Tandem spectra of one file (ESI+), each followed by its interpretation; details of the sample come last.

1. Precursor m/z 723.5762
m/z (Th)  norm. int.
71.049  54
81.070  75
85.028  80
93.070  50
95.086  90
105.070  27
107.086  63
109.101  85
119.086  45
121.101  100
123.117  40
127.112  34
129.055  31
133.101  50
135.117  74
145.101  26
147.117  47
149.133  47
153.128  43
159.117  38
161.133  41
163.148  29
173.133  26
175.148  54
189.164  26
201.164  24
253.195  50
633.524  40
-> Candidate ion formulas, none certain: C43H79O8+ (score 0.81, explains 100%). The first would be C43H78O8 as [M+H]+. If C43H79O8+: fragments: 633.524 C43H69O3+, 253.195 C19H25+, 201.164 C15H21+, 189.164 C14H21+, 175.148 C13H19+, 173.133 C13H17+, 163.148 C12H19+, 161.133 C12H17+, 159.117 C12H15+, 153.128 C10H17O+, 149.133 C11H17+, 147.117 C11H15+, 145.101 C11H13+, 135.117 C10H15+, 133.101 C10H13+, 129.055 C6H9O3+, 127.112 C8H15O+, 119.086 C9H11+, 109.101 C8H13+, 107.086 C8H11+, 105.070 C8H9+, 95.086 C7H11+, 93.070 C7H9+, 85.028 C4H5O2+, 81.070 C6H9+, 71.049 C4H7O+. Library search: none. tR 6.0 min.

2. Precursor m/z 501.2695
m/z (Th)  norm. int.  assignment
55.055  6  C4H7+
67.054  12  C5H7+
69.070  15  C5H9+
75.044  21  C3H7O2+
81.070  35  C6H9+
83.086  10  C6H11+
93.070  11  C7H9+
95.086  64  C7H11+
97.101  16  C7H13+
103.039  12  C4H7O3+
107.049  42  C7H7O+
107.086  19  C8H11+
109.101  100  C8H13+
121.065  12  C8H9O+
121.101  17
123.117  35
133.101  6  C10H13+
135.081  10  C9H11O+
135.117  15  C10H15+
137.133  12  C10H17+
149.133  29  C11H17+
151.148  20  C11H19+
159.029  8  C6H7O5+
163.148  27  C12H19+
177.164  7  C13H21+
219.211  18  C16H27+
265.216  7  C17H29O2+
279.232  18  C18H31O2+
-> Tentative composition C25H41O10+. Confidence 0.78. tR 6.0 min.

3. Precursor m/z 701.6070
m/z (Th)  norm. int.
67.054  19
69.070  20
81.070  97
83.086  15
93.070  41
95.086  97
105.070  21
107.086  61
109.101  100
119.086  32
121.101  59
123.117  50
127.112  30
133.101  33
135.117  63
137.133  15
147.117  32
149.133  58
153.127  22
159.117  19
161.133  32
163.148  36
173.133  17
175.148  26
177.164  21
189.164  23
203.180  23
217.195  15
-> Candidate ion formulas, none certain: C45H81O5+ (score 0.81, explains 100%). The first would be C45H80O5 as [M+H]+. If C45H81O5+: fragments: 217.195 C16H25+, 203.180 C15H23+, 189.164 C14H21+, 177.164 C13H21+, 175.148 C13H19+, 173.133 C13H17+, 163.148 C12H19+, 161.133 C12H17+, 159.117 C12H15+, 153.127 C10H17O+, 149.133 C11H17+, 147.117 C11H15+, 137.133 C10H17+, 135.117 C10H15+, 133.101 C10H13+, 127.112 C8H15O+, 119.086 C9H11+, 109.101 C8H13+, 107.086 C8H11+, 105.070 C8H9+, 95.086 C7H11+, 93.070 C7H9+, 83.086 C6H11+, 81.070 C6H9+, 69.070 C5H9+, 67.054 C5H7+. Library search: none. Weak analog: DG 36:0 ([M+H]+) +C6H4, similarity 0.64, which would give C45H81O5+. tR 6.0 min.

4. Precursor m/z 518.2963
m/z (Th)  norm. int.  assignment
67.054  12  C5H7+
69.070  12  C5H9+
75.044  22  C3H7O2+
81.070  32  C6H9+
83.086  9  C6H11+
93.070  9  C7H9+
95.086  62  C7H11+
97.101  16  C7H13+
103.039  16  C4H7O3+
107.049  39  C7H7O+
107.086  15  C8H11+
109.101  100  C8H13+
121.065  13  C8H9O+
121.101  16
123.117  36
131.034  8  C5H7O4+
135.081  11  C9H11O+
135.117  15  C10H15+
137.133  13  C10H17+
149.133  27  C11H17+
151.148  25  C11H19+
159.029  11  C6H7O5+
163.148  26  C12H19+
219.211  23  C16H27+
265.216  10  C17H29O2+
279.232  33  C18H31O2+
325.238  32  C19H33O4+
483.259  11  C25H39O9+ (H2O + NH3 lost)
-> Ion C25H44NO10+, likely [M+NH4]+ of C25H40O10; structure open. Confidence 0.78. tR 6.0 min.

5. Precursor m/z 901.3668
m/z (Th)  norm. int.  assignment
72.081  16
195.063  41  C8H12NaO4+
213.074  8  C8H14NaO5+
213.123  4
227.139  5
281.100  84  C12H18NaO6+
282.103  5
296.197  8
298.176  12
299.110  12  C12H20NaO7+
312.192  6
326.207  6
367.136  53  C16H24NaO8+
368.140  6
383.229  4  C17H35O9+
385.147  10  C16H26NaO9+
395.265  5  C19H39O8+
397.242  6  C18H37O9+
425.276  6
453.173  32  C20H30NaO10+
471.184  12  C20H32NaO11+
539.210  22  C24H36NaO12+
557.220  10  C24H38NaO13+
625.246  12  C28H42NaO14+
643.258  7  C28H44NaO15+
711.283  7  C32H48NaO16+
729.294  4  C32H50NaO17+
901.366  100  C40H62NaO21+ precursor
-> Likely CC(O)CC(=O)OC(C)CC(=O)OC(C)CC(=O)OC(C)CC(=O)OC(C)CC(=O)OC(C)CC(=O)OC(C)CC(=O)OC(C)CC(=O)OC(C)CC(=O)OC(C)CC(=O)O (C40H62O21, [M+Na]+). Class: Carboxylic acids and derivatives. Confidence 0.75. tR 6.1 min.
Ranked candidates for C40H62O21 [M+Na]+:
  CC(O)CC(=O)OC(C)CC(=O)OC(C)CC(=O)OC(C)CC(=O)OC(C)CC(=O)OC(C)CC(=O)OC(C)CC(=O)OC(C)CC(=O)OC(C)CC(=O)OC(C)CC(=O)O (75%)
  none of these (25%)

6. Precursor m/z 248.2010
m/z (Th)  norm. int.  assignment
57.070  17  C4H9+
67.054  3
81.070  3
93.070  3
95.086  3
105.070  95  C8H9+
106.073  5
107.049  2
109.101  5  C8H13+
119.086  2
121.101  3
122.096  100  C8H12N+
123.100  5
127.112  7  C8H15O+
133.101  3
135.117  2
189.164  2
229.195  3
231.211  2
248.201  78  C16H26NO+ precursor
-> [M+H]+ of C16H25NO; best candidate, uncertain: N-(2-phenylethyl)octanamide, CCCCCCCC(=O)NCCc1ccccc1. Confidence 0.56. tR 6.1 min.
Ranked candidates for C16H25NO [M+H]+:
  N-(2-phenylethyl)octanamide, CCCCCCCC(=O)NCCc1ccccc1 (56%)
  none of these (44%)

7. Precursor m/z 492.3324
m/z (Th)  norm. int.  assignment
69.070  6  C5H9+
81.070  7  C6H9+
83.086  4  C6H11+
95.086  9  C7H11+
107.086  4  C8H11+
109.101  6  C8H13+
123.117  9
214.086  12  C13H12NO2+
220.097  7  C12H14NO3+
232.097  44  C13H14NO3+
240.102  7  C15H14NO2+
246.113  4  C14H16NO3+
250.107  8  C13H16NO4+
258.113  100  C15H16NO3+
259.116  9
276.123  62  C15H18NO4+
277.126  5
294.134  40  C15H20NO5+
295.137  4
298.144  7
300.160  7
326.175  6
438.300  20  C28H40NO3+ (3 H2O lost)
456.311  71  C28H42NO4+ (2 H2O lost)
457.314  12
474.322  59  C28H44NO5+ (H2O lost)
475.325  13
492.334  41  C28H46NO6+ precursor
-> [M+H]+ of C28H45NO6; best candidate, uncertain: Mortieridinone, CCC(C)CC(C)C=C(C)C1OC(c2c(O)c(C3(O)CCC(O)CC3O)cn(C)c2=O)CCC1C. Class: Prenol lipids. Confidence 0.69. tR 6.1 min.
Ranked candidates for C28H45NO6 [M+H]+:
  Mortieridinone, CCC(C)CC(C)C=C(C)C1OC(c2c(O)c(C3(O)CCC(O)CC3O)cn(C)c2=O)CCC1C (69%)
  none of these (31%)

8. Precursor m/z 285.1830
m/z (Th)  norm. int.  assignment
57.070  6  C4H9+
69.070  11  C5H9+
71.086  4  C5H11+
76.039  4
81.070  6  C6H9+
83.086  11  C6H11+
85.101  3  C6H13+
86.060  5
95.086  11  C7H11+
97.065  3  C6H9O+
97.101  10  C7H13+
104.071  4
107.086  4  C8H11+
109.101  8  C8H13+
111.081  8  C7H11O+
111.117  4  C8H15+
121.101  5
123.117  4
125.096  3  C8H13O+
135.117  4  C10H15+
137.133  12  C10H17+
143.086  5  C11H11+
149.133  4  C11H17+
165.127  4  C11H17O+
167.143  10  C11H19O+
191.179  6  C14H23+ (C3H3NaO2 lost)
209.190  5  C14H25O+ (C3HNaO lost)
285.183  100  C17H26NaO2+ precursor
-> Tentative composition C17H26NaO2+. Another ion of the same compound would help confirm this. Confidence 0.79. tR 6.1 min.

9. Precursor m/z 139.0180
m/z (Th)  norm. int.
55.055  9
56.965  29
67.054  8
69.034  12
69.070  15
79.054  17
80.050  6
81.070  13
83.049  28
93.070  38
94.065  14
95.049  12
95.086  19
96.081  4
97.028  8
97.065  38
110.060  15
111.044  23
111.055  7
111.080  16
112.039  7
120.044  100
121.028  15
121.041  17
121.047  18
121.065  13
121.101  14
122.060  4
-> Probably not a sample metabolite as such: calcium adduct ion, CaC4H7N2O+. This scan alone may not settle the call. Confidence 0.77. tR 6.1 min.

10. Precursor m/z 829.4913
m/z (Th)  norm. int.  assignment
83.010  4  C2H4NaO2+
95.010  5  C3H4NaO2+
96.018  4
97.026  3  C3H6NaO2+
111.005  2  C3H4NaO3+
112.013  4
113.021  11  C3H6NaO3+
126.029  3
127.037  3  C4H8NaO3+
128.044  2
156.039  2
157.047  4  C5H10NaO4+
169.047  10  C6H10NaO4+
185.042  12  C6H10NaO5+
186.050  3
201.037  29  C6H10NaO6+
202.044  4
203.053  6  C6H12NaO6+
245.107  9
300.118  5
301.125  3  C12H22NaO7+
399.198  3  C18H32NaO8+
453.282  19  C23H42NaO7+
454.287  4
551.356  8  C29H52NaO8+
665.423  4  C35H62NaO10+
667.439  3  C35H64NaO10+
829.492  100  C41H74NaO15+ precursor
-> Tentatively CCC(C)CC(C)CC(C)C(OC1OC(CO)C(O)C(O)C1O)C(C)C=C(C)C(O)C(C)C=C(C)C(O)C(C)C=C(C)C(=O)OC(CO)C(O)C(O)C(O)CO or a related isomer (C41H74O15, [M+Na]+). Confidence 0.51. tR 6.1 min.

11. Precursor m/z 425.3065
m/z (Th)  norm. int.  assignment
57.070  22  C4H9+
67.054  20  C5H7+
69.070  92  C5H9+
81.070  43  C6H9+
83.086  48  C6H11+
93.070  20  C7H9+
95.086  87  C7H11+
107.086  28  C8H11+
109.101  33  C8H13+
111.081  27  C7H11O+
113.096  60  C7H13O+
121.101  26
123.117  42
133.101  18  C10H13+
157.101  19  C12H13+
191.107  35  C12H15O2+
199.112  27  C14H15O+
217.122  20  C14H17O2+
243.138  24  C16H19O2+
263.180  26  C20H23+
265.159  22  C19H21O+
283.170  50  C19H23O2+
285.185  18  C19H25O2+
295.205  27  C21H27O+
313.217  23  C21H29O2+
323.201  21  C22H27O2+
407.295  70  C28H39O2+ (H2O lost)
425.305  100  C28H41O3+ precursor
-> Tentative composition C28H41O3+. This scan alone may not settle the call. Confidence 0.78. tR 6.1 min.

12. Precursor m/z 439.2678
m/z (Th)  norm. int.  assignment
67.054  15  C5H7+
69.070  16  C5H9+
81.070  25  C6H9+
83.086  14  C6H11+
95.086  28  C7H11+
107.086  19  C8H11+
109.101  60  C8H13+
111.080  84  C7H11O+
119.086  23  C9H11+
121.101  38
123.117  15
133.101  19  C10H13+
135.117  14  C10H15+
137.096  22  C9H13O+
145.101  21  C11H13+
147.081  11  C10H11O+
147.117  100  C11H15+
149.133  13  C11H17+
159.117  16  C12H15+
161.107  41
161.132  32  C12H17+
173.132  27  C13H17+
187.148  53  C14H19+
201.164  13  C15H21+
229.195  56  C17H25+
239.179  19  C18H23+
257.190  28  C18H25O+
275.201  12  C18H27O2+
-> Ion C24H39O7+, likely [M+H]+ of C24H38O7; structure open. Confidence 0.81. tR 6.1 min.

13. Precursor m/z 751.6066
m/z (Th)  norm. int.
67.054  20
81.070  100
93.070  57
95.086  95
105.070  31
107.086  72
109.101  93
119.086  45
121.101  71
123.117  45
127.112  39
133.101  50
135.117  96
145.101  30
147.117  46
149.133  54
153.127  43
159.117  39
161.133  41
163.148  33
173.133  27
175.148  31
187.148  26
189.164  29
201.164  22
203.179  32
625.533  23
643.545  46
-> Candidate ion formulas, none certain: C45H83O8+ (score 0.54, explains 95%); C43H84NaO8+ (score 0.13, explains 95%). The first would be C45H82O8 as [M+H]+. If C45H83O8+: fragment formulas: 203.179 C15H23+, 201.164 C15H21+, 189.164 C14H21+, 187.148 C14H19+, 175.148 C13H19+, 173.133 C13H17+, 163.148 C12H19+, 161.133 C12H17+, 159.117 C12H15+, 153.127 C10H17O+, 149.133 C11H17+, 147.117 C11H15+, 145.101 C11H13+, 135.117 C10H15+, 133.101 C10H13+, 127.112 C8H15O+, 119.086 C9H11+, 109.101 C8H13+, 107.086 C8H11+, 105.070 C8H9+, 95.086 C7H11+, 93.070 C7H9+, 81.070 C6H9+, 67.054 C5H7+. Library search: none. tR 6.2 min.

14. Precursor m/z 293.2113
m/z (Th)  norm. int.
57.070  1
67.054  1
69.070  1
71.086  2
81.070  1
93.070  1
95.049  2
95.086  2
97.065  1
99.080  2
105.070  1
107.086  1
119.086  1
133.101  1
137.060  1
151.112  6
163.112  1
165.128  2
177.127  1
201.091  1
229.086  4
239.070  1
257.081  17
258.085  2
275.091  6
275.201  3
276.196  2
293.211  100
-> The ion is C18H29O3+. tR 6.2 min.

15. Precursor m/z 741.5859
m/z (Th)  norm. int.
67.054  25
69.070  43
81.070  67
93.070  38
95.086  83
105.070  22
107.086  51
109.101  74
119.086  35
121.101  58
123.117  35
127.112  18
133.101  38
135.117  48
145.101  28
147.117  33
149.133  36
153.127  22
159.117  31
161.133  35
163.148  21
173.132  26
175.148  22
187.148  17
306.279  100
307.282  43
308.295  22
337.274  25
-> By mass alone: 173.132 C13H17+, 163.148 C12H19+, 161.133 C12H17+, 159.117 C12H15+, 153.127 C10H17O+, 149.133 C11H17+, 147.117 C11H15+, 145.101 C11H13+, 135.117 C10H15+, 133.101 C10H13+, 127.112 C8H15O+, 119.086 C9H11+, 109.101 C8H13+, 107.086 C8H11+, 105.070 C8H9+, 95.086 C7H11+, 93.070 C7H9+, 81.070 C6H9+, 69.070 C5H9+, 67.054 C5H7+. No formula scored well. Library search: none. tR 6.2 min.

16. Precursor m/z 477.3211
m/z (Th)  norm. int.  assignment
69.070  13  C5H9+
81.070  20  C6H9+
85.065  20  C5H9O+
95.086  17  C7H11+
107.086  30  C8H11+
109.101  11  C8H13+
113.060  13  C6H9O2+
143.086  14  C11H11+
145.101  14  C11H13+
173.096  59  C12H13O+
175.112  14  C12H15O+
187.112  23  C13H15O+
205.122  76  C13H17O2+
211.112  12  C15H15O+
217.122  12  C14H17O2+
223.148  11  C17H19+
225.164  69  C17H21+
249.164  50  C19H21+
267.174  100
268.178  12
299.200  80  C20H27O2+
300.205  13
306.279  15
317.211  14  C20H29O3+
337.274  30  C21H37O3+
401.269  17  C25H37O4+ (C3H8O2 lost)
459.311  53  C28H43O5+ (H2O lost)
477.322  32  C28H45O6+ precursor
-> Ion C28H45O6+, likely [M+H]+ of C28H44O6; structure open. Confidence 0.82. tR 6.2 min.

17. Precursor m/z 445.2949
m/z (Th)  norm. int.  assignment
69.070  11  C5H9+
71.049  9  C4H7O+
81.070  11  C6H9+
85.065  15  C5H9O+
95.086  12  C7H11+
107.086  13  C8H11+
109.101  9  C8H13+
113.060  11  C6H9O2+
119.086  18  C9H11+
121.101  8
143.086  9  C11H11+
145.101  8  C11H13+
161.133  8  C12H17+
170.118  9
171.117  9  C13H15+
185.133  8  C14H17+
191.107  18  C12H15O2+
214.108  68
225.164  10  C17H21+
267.174  15  C19H23O+
285.185  100  C19H25O2+
286.189  13
356.222  10
369.242  11  C24H33O3+ (C3H8O2 lost)
410.269  15
427.283  41
428.283  17
445.297  33  C27H41O5+ precursor
-> Ion C27H41O5+, likely [M+H]+ of C27H40O5; structure open. Confidence 0.78. tR 6.3 min.

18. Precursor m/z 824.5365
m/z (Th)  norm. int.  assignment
69.034  24  C4H5O+
69.070  41  C5H9+
71.086  19  C5H11+
83.086  24  C6H11+
95.086  27  C7H11+
97.101  26  C7H13+
107.086  24  C8H11+
109.101  82  C8H13+
121.101  78
123.117  26
129.055  20  C6H9O3+
133.101  22  C10H13+
135.117  22  C10H15+
137.096  39  C9H13O+
147.117  100  C11H15+
149.133  28  C11H17+
159.117  32  C12H15+
161.133  38  C12H17+
173.133  33  C13H17+
177.127  40  C12H17O+
187.148  39  C14H19+
201.164  22  C15H21+
229.195  46  C17H25+
233.226  21  C17H29+
257.190  44  C18H25O+
329.159  20  C16H25O7+
439.269  22  C24H39O7+
591.426  21
-> Tentatively CCC(C)CC(C)CC(C)C(OC1OC(CO)C(O)C(O)C1O)C(C)C=C(C)C(O)C(C)C=C(C)C(O)C(C)C=C(C)C(=O)OCC(O)C(O)C(O)C(O)CO or a related isomer (C41H74O15, [M+NH4]+). Confidence 0.51. tR 6.3 min.

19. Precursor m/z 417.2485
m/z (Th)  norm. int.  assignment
55.055  10  C4H7+
57.034  21  C3H5O+
69.070  21  C5H9+
75.044  100  C3H7O2+
81.070  18  C6H9+
83.086  11  C6H11+
85.028  18  C4H5O2+
95.013  8  C5H3O2+
95.086  22  C7H11+
97.101  45  C7H13+
103.039  58  C4H7O3+
107.086  9  C8H11+
109.101  16  C8H13+
119.086  22  C9H11+
120.089  9
121.101  10
129.018  17  C5H5O4+
131.034  27  C5H7O4+
141.018  12  C6H5O4+
156.102  9
159.029  43  C6H7O5+
168.102  8
200.092  27
254.199  15
271.206  11  C19H27O+
272.209  24
398.270  24
399.237  15  C21H35O7+ (H2O lost)
-> Tentative composition C21H37O8+. Confidence 0.79. tR 6.3 min.

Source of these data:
Sample origin: Alternaria
Mass spectrometer: Q Exactive
Sample metadata: time: 3 weeks; material: fungal culture extract; method: C18 reverse phase, positive ESI, Q Exactive; extract: ethyl acetate
Project: Chemical and Genetic Fungal Diversity
